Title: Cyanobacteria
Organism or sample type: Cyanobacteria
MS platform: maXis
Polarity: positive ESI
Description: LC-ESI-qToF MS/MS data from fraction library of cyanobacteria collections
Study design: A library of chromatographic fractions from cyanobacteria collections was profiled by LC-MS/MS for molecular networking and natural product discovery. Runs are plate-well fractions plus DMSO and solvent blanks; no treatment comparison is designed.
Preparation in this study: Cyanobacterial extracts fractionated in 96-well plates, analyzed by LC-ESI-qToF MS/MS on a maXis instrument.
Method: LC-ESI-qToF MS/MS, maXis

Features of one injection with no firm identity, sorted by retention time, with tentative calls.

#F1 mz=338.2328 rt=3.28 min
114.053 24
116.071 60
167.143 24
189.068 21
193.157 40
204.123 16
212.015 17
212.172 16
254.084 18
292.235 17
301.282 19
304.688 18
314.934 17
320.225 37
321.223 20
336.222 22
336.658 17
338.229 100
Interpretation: Ion formula probably C19H32NO4+.

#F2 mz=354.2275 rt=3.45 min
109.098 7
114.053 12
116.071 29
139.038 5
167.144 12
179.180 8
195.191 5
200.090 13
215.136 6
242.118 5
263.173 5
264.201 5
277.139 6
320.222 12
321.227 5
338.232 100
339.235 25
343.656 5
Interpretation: Ion formula probably C19H32NO5+.

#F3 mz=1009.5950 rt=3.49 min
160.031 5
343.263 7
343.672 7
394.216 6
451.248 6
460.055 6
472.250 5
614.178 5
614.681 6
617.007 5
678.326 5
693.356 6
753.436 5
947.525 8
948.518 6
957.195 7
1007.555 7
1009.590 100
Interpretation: Ion C50H82N8NaO12+, likely [M+Na]+ of C50H82N8O12; structure open. Another ion of the same compound would help confirm this.
Fragment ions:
- 614.178 C24H29N7NaO11+
- 1009.590 C50H82N8NaO12+ precursor

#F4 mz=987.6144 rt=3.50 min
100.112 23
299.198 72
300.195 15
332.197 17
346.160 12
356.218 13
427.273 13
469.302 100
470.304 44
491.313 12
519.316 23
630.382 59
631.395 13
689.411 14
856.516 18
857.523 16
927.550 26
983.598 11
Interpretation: Ion C50H83N8O12+, likely [M+H]+ of C50H82N8O12; structure open. A better scan would help confirm this.
Fragment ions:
- 100.112 C6H14N+

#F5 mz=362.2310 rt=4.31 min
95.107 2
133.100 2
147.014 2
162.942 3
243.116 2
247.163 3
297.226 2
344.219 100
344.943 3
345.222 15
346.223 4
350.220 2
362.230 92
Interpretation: Ion formula probably C19H33NNaO4+.
Candidates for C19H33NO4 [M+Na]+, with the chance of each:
- CCCCCC(O)C=CC1CCC(=O)N1CCCCCCC(=O)O, p=44%
- none of these, p=56%
Fragment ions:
- 344.219 C19H31NNaO3+ (loss of H2O)
- 362.230 C19H33NNaO4+ precursor

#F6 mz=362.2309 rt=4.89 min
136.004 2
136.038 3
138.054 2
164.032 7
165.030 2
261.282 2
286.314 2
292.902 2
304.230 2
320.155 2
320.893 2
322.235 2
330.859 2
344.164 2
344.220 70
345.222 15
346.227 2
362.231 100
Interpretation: [M+Na]+ of C19H33NO4; best candidate, uncertain: CCCCCC(O)C=CC1CCC(=O)N1CCCCCCC(=O)O.
Candidates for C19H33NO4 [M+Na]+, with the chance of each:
- CCCCCC(O)C=CC1CCC(=O)N1CCCCCCC(=O)O, p=68%
- none of these, p=32%
Fragment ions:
- 164.032 C6H7NNaO3+ (loss of C13H26O)
- 344.220 C19H31NNaO3+ (loss of H2O)
- 362.231 C19H33NNaO4+ precursor

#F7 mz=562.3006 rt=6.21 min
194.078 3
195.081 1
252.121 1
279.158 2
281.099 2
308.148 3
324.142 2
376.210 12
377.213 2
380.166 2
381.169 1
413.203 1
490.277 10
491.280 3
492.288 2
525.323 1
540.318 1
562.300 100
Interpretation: Ion formula probably C28H45NNaO9+.
Candidates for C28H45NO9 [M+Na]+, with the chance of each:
- CCCCCCCC=C(C)C(O)C(C)(O)C(=O)N1CC=CC1C(=O)OC(C(=O)OC(C)C(=O)O)C(C)CC (in silico), p=11%
- none of these, p=89%
Fragment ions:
- 194.078 C8H13NNaO3+
- 492.288 C25H43NNaO7+ (loss of C3H2O2)
- 562.300 C28H45NNaO9+ precursor

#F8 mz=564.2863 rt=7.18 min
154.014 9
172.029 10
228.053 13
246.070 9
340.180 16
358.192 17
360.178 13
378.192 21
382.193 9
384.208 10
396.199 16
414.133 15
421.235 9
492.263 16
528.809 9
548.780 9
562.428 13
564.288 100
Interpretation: Ion formula probably C35H38N3O4+. Another ion of the same compound would help confirm this.
Fragment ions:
- 154.014 C6H4NO4+
- 340.180 C23H22N3+
- 358.192 C23H24N3O+
- 360.178 C27H22N+
- 382.193 C25H24N3O+ (loss of C10H14O3)
- 384.208 C25H26N3O+ (loss of C10H12O3)
- 396.199 C27H26NO2+ (loss of C8H12N2O2)
- 421.235 C27H33O4+ (loss of C8H5N3)
- 492.263 C32H34N3O2+ (loss of C3H4O2)
- 564.288 C35H38N3O4+ precursor
